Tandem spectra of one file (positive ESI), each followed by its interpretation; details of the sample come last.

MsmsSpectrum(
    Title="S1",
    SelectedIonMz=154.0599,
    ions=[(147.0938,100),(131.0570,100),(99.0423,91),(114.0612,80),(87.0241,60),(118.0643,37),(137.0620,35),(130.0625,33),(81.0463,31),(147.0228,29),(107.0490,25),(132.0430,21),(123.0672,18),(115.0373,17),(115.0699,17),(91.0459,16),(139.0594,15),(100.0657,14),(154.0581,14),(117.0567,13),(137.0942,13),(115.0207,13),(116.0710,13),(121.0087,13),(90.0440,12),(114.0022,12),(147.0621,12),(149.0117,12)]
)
Precursor loses CH2O2 + H2O to 90.0440. No confident formula. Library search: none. Elutes at 126 s.

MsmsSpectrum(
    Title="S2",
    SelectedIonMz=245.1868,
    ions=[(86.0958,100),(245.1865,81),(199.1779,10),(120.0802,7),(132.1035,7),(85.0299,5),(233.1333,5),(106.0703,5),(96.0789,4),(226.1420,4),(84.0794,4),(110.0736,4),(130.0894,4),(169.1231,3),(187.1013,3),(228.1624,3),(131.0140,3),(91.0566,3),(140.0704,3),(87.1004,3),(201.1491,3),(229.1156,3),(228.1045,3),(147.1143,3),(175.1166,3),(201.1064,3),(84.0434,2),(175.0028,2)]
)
Likely H-Ile-Leu-OH, CCC(C)C(N)C(=O)NC(CC(C)C)C(=O)O or a close isomer (C12H24N2O3, [M+H]+). Class: Carboxylic acids and derivatives. Confidence 0.75. Elutes at 126 s.
Fragment ions: 245.1865 precursor; 120.0802 C8H10N+; 86.0958 C5H12N+; 85.0299 C4H5O2+
Candidates for C12H24N2O3 [M+H]+, with the chance of each: Leucylleucine, CC(C)CC(N)C(=O)NC(CC(C)C)C(=O)O, p=0.30; H-Leu-Ile-OH, CCC(C)C(NC(=O)C(N)CC(C)C)C(=O)O, p=0.08; H-Ile-Leu-OH, CCC(C)C(N)C(=O)NC(CC(C)C)C(=O)O, p=0.06; Isoleucylisoleucine, CCC(C)C(N)C(=O)NC(C(=O)O)C(C)CC, p=0.04; none of these, p=0.52

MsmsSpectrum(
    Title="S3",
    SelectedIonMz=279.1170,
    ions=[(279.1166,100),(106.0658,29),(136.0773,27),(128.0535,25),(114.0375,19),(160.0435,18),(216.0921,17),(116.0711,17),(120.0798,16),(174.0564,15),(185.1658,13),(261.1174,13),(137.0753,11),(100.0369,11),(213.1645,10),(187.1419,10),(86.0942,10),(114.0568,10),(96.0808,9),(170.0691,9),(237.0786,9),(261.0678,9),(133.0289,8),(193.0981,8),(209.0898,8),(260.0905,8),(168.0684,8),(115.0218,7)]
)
By mass alone: 116.0711 C5H10NO2+. Ranked ion formulas (unconfirmed): C14H19N2O2S+ (score 0.18, explains 66%). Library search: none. Elutes at 126 s.

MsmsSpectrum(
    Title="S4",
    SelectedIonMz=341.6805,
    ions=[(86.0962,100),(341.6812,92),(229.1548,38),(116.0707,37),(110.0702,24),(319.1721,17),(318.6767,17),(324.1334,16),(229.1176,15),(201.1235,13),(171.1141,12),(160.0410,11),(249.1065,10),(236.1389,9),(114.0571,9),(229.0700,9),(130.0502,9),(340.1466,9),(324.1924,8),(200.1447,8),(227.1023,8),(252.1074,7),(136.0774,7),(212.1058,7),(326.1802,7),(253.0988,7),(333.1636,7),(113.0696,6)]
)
By mass alone: 116.0707 C5H10NO2+, 86.0962 C5H12N+. No confident formula. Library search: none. Elutes at 126 s.

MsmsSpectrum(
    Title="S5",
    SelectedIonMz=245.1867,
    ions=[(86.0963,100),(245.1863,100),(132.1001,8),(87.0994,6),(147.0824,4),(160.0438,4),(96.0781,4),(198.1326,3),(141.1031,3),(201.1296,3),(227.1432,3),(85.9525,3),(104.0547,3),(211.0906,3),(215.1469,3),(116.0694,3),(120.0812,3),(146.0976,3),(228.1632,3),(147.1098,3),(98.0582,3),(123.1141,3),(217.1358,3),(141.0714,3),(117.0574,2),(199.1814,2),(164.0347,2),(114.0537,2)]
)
Likely formula C12H24N2O3 ([M+H]+, ion C12H25N2O3+). Class: Carboxylic acids and derivatives. A better scan would help confirm this. Confidence 0.88. Elutes at 127 s.
Fragment ions: 245.1863 precursor; 132.1001 C6H14NO2+; 86.0963 C5H12N+
Candidates for C12H24N2O3 [M+H]+, with the chance of each: Leucylleucine, CC(C)CC(N)C(=O)NC(CC(C)C)C(=O)O, p=0.10; H-Leu-Ile-OH, CCC(C)C(NC(=O)C(N)CC(C)C)C(=O)O, p=0.07; H-Ile-Leu-OH, CCC(C)C(N)C(=O)NC(CC(C)C)C(=O)O, p=0.04; none of these, p=0.79

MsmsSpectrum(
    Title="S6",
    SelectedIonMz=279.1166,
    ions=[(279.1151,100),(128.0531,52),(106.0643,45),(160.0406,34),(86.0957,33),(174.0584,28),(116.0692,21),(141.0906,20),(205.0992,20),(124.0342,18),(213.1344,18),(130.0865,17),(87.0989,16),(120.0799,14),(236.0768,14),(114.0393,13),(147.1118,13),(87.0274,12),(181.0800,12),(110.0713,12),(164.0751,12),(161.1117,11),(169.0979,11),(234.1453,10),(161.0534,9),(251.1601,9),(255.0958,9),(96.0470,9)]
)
Ranked ion formulas (unconfirmed): C14H19N2O2S+ (score 0.56, explains 83%). Top candidate: [M+H]+ of C14H18N2O2S. Assuming C14H19N2O2S+: peaks explained: 181.0800 C9H13N2S+, 174.0584 C7H12NO2S+, 169.0979 C8H13N2O2+, 164.0751 C6H14NO2S+, 160.0406 C9H6NO2+, 147.1118 C6H15N2O2+, 141.0906 C8H13O2+, 130.0865 C6H12NO2+, 128.0531 C6H10NS+, 120.0799 C8H10N+, 116.0692 C5H10NO2+, 106.0643 C7H8N+, 87.0274 C4H7S+, 86.0957 C5H12N+. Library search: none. Elutes at 127 s.

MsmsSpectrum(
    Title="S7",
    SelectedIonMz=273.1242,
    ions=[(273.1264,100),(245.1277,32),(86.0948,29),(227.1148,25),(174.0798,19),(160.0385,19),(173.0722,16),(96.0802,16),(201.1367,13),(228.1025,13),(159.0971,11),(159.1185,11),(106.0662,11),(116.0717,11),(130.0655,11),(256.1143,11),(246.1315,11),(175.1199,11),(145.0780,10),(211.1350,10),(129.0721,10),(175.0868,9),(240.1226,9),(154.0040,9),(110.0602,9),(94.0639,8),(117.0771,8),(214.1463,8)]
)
Precursor loses CO to 245.1277, CH3NO to 228.1025. By mass alone: 130.0655 C9H8N+, 116.0717 C5H10NO2+, 86.0948 C5H12N+. No confident formula. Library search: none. Elutes at 127 s.

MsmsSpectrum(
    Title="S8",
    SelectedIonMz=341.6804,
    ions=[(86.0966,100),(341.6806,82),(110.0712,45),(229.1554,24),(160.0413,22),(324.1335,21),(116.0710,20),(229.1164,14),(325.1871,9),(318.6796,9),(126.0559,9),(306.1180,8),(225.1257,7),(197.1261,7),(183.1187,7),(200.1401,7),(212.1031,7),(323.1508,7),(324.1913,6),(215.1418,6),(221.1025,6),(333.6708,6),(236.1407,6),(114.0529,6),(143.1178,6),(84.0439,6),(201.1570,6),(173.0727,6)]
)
By mass alone: 116.0710 C5H10NO2+, 86.0966 C5H12N+. No confident formula. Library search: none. Elutes at 128 s.

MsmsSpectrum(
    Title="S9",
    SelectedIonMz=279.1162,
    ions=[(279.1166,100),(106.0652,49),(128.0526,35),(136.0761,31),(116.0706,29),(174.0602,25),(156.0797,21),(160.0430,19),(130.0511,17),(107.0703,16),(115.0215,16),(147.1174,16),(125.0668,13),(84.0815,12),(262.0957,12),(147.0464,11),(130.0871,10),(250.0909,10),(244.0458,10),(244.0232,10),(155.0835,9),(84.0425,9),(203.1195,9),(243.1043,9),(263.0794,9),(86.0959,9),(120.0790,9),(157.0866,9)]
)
By mass alone: 147.1174 C11H15+, 116.0706 C5H10NO2+, 86.0959 C5H12N+, 84.0815 C5H10N+. No confident formula. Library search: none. Elutes at 128 s.

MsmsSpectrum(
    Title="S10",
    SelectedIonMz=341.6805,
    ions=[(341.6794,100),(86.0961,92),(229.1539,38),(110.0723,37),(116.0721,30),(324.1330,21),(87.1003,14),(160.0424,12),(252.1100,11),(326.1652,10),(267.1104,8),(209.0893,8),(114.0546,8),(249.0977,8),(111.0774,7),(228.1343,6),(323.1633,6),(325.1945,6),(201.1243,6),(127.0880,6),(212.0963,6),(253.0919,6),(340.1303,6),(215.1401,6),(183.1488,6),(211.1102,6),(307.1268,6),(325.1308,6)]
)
By mass alone: 127.0880 C6H11N2O+, 116.0721 C5H10NO2+, 86.0961 C5H12N+. No confident formula. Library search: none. Elutes at 128 s.

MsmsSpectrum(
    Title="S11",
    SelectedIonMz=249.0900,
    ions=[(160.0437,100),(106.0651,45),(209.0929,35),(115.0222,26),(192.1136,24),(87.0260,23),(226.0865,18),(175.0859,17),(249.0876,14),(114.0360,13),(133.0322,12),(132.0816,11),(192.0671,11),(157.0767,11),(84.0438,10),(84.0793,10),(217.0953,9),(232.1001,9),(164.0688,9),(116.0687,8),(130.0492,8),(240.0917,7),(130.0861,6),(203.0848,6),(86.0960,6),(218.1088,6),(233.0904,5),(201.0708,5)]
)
Ranked ion formulas (unconfirmed): C9H17N2O4S+ (score 0.52, explains 66%). Top candidate: [M+H]+ of C9H16N2O4S. Assuming C9H17N2O4S+: peaks explained: 203.0848 C8H15N2O2S+, 201.0708 C8H13N2O2S+, 192.0671 C7H14NO3S+, 164.0688 C9H10NO2+, 160.0437 C6H10NO2S+, 133.0322 C5H9O2S+, 132.0816 C9H10N+, 130.0861 C6H12NO2+, 130.0492 C5H8NO3+, 116.0687 C5H10NO2+, 115.0222 C5H7OS+, 114.0360 C5H8NS+, 106.0651 C7H8N+, 87.0260 C4H7S+, 86.0960 C5H12N+, 84.0793 C5H10N+, 84.0438 C4H6NO+. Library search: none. Elutes at 129 s.

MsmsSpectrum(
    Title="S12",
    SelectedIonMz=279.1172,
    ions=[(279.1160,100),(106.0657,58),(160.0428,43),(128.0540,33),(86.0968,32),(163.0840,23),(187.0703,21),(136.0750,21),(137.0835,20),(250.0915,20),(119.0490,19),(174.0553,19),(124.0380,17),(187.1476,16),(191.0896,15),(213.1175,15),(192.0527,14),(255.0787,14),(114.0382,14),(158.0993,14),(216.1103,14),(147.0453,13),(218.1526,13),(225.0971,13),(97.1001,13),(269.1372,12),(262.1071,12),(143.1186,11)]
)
By mass alone: 106.0657 C7H8N+, 97.1001 C7H13+, 86.0968 C5H12N+. Ranked ion formulas (unconfirmed): C14H19N2O2S+ (score 0.13, explains 77%). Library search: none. Elutes at 129 s.

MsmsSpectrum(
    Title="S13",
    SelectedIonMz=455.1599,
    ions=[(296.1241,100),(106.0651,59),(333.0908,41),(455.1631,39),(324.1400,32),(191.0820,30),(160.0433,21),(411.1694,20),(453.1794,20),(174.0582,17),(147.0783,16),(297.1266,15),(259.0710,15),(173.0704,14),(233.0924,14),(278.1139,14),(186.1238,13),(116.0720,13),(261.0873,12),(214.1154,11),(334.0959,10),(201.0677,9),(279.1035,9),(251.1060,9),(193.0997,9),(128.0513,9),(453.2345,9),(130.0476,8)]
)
Precursor loses CO2 to 411.1694. By mass alone: 116.0720 C5H10NO2+. No confident formula. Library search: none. Elutes at 130 s.

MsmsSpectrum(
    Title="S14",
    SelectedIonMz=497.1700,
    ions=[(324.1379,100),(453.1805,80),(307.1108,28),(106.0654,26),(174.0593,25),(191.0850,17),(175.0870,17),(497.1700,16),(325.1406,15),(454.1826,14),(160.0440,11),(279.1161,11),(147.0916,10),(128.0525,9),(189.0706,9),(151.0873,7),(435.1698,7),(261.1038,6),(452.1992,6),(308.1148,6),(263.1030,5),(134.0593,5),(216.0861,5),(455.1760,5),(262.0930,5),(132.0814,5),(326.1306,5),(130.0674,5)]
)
Likely formula C21H28N4O8S ([M+H]+, ion C21H29N4O8S+). Class: Carboxylic acids and derivatives. Confidence 0.83. Elutes at 133 s.
Fragment ions: 497.1700 precursor; 453.1805 C20H29N4O6S+ (loss of CO2); 435.1698 C20H27N4O5S+ (loss of CH2O3); 326.1306 C18H20N3OS+; 262.0930 C10H16NO7+; 175.0870 C10H11N2O+; 174.0593 C7H12NO2S+; 160.0440 C6H10NO2S+; 151.0873 C8H11N2O+; 147.0916 C9H11N2+; 134.0593 C8H8NO+; 132.0814 C9H10N+; 130.0674 C6H12NS+; 128.0525 C6H10NS+; 106.0654 C7H8N+
Candidates for C21H28N4O8S [M+H]+, with the chance of each: CC1(C)SC(C(NC(=O)C(NC(=O)CCC(N)C(=O)O)c2ccccc2)C(=O)O)NC1C(=O)O (in silico), p=0.15; none of these, p=0.85

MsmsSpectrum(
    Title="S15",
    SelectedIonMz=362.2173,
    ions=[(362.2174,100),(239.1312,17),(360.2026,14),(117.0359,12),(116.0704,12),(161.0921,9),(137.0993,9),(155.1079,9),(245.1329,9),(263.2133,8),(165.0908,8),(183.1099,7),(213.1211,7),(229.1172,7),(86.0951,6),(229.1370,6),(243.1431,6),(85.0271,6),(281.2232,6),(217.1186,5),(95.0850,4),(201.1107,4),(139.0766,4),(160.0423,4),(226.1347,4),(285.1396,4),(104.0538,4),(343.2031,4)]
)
By mass alone: 155.1079 C9H15O2+, 116.0704 C5H10NO2+, 86.0951 C5H12N+. No confident formula. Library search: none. Elutes at 133 s.

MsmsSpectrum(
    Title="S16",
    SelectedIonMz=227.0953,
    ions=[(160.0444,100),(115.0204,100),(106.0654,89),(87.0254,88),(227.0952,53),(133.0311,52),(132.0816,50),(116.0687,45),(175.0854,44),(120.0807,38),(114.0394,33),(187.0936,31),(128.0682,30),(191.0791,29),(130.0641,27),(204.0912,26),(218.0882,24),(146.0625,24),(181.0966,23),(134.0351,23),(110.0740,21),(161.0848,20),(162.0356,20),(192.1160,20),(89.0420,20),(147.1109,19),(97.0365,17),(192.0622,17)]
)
By mass alone: 106.0654 C7H8N+. No confident formula. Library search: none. Elutes at 133 s.

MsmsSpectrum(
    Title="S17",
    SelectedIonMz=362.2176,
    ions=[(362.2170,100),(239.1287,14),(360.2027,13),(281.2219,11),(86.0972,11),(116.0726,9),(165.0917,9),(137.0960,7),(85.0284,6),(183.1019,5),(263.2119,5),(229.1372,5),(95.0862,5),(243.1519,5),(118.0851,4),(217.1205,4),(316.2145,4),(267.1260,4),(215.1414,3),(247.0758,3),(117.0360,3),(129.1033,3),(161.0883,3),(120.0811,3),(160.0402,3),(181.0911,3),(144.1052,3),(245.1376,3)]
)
Precursor loses CH2O2 to 316.2145. By mass alone: 120.0811 C8H10N+, 118.0851 C5H12NO2+, 95.0862 C7H11+, 86.0972 C5H12N+. No confident formula. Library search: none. Elutes at 134 s.

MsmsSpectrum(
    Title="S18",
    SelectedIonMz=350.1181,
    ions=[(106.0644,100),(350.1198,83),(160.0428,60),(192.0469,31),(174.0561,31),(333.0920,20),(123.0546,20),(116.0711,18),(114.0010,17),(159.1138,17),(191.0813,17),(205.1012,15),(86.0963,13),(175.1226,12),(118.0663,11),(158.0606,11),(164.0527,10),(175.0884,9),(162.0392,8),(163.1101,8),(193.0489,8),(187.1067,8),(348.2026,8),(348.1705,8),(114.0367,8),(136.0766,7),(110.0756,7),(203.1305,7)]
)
Likely Ampicillin, CC1(C)SC2C(NC(=O)C(N)c3ccccc3)C(=O)N2C1C(=O)O or a close isomer (C16H19N3O4S, [M+H]+). Confidence 0.77. Elutes at 134 s.
Fragment ions: 350.1198 precursor; 333.0920 C16H17N2O4S+ (loss of NH3); 192.0469 C10H10NOS+; 191.0813 C10H11N2O2+; 187.1067 C8H15N2O3+; 175.1226 C11H15N2+; 175.0884 C7H15N2OS+; 174.0561 C10H8NO2+; 164.0527 C9H10NS+; 160.0428 C6H10NO2S+; 159.1138 C7H15N2O2+; 158.0606 C10H8NO+; 136.0766 C8H10NO+; 123.0546 C6H7N2O+; 118.0663 C8H8N+; 116.0711 C5H10NO2+; 114.0367 C5H8NS+; 114.0010 C4H4NOS+; 106.0644 C7H8N+; 86.0963 C5H12N+
Candidates for C16H19N3O4S [M+H]+, with the chance of each: Ampicillin, CC1(C)SC2C(NC(=O)C(N)c3ccccc3)C(=O)N2C1C(=O)O, p=0.77; CC1(C)SC(=O)C(NC(=O)C(N)c2ccccc2)=CNC1C(=O)O, p=0.06; CC1(C(=O)O)CSC2C(NC(=O)C(N)c3ccccc3)C(=O)N2C1, p=0.04; none of these, p=0.13

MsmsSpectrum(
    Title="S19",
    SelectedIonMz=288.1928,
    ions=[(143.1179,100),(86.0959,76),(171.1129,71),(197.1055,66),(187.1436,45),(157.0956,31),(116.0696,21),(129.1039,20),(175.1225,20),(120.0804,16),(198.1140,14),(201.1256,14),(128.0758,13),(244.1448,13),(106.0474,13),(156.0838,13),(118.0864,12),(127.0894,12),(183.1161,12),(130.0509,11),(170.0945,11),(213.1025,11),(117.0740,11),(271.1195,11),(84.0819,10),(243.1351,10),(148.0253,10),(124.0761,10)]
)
Likely formula C13H25N3O4 ([M+H]+, ion C13H26N3O4+). A better scan would help confirm this. Confidence 0.72. Elutes at 134 s.
Fragment ions: 243.1351 C11H19N2O4+ (loss of C2H7N); 198.1140 C10H16NO3+ (loss of C3H10N2O); 187.1436 C9H19N2O2+; 175.1225 C11H15N2+; 171.1129 C8H15N2O2+; 170.0945 C12H12N+; 157.0956 C7H13N2O2+; 143.1179 C7H15N2O+; 130.0509 C5H8NO3+; 124.0761 C7H10NO+; 120.0804 C8H10N+; 118.0864 C5H12NO2+; 116.0696 C5H10NO2+; 86.0959 C5H12N+; 84.0819 C5H10N+
Candidates for C13H25N3O4 [M+H]+, with the chance of each: Ile-Gly-Val, CCC(C)C(N)C(=O)NCC(=O)NC(C(=O)O)C(C)C, p=0.10; Gly-Ile-Val, CCC(C)C(NC(=O)CN)C(=O)NC(C(=O)O)C(C)C, p=0.06; Gly-Leu-Val, CC(C)CC(NC(=O)CN)C(=O)NC(C(=O)O)C(C)C, p=0.04; Leu-Gly-Val, CC(C)CC(N)C(=O)NCC(=O)NC(C(=O)O)C(C)C, p=0.04; none of these, p=0.76

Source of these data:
Sample origin: Mus musculus
Instrument: maXis
Study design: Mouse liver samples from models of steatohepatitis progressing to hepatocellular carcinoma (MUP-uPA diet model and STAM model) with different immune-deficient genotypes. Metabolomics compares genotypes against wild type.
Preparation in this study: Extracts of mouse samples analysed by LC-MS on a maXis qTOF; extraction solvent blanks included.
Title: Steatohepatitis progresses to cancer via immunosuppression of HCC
Keywords: HCC, NAFLD, NASH
MassIVE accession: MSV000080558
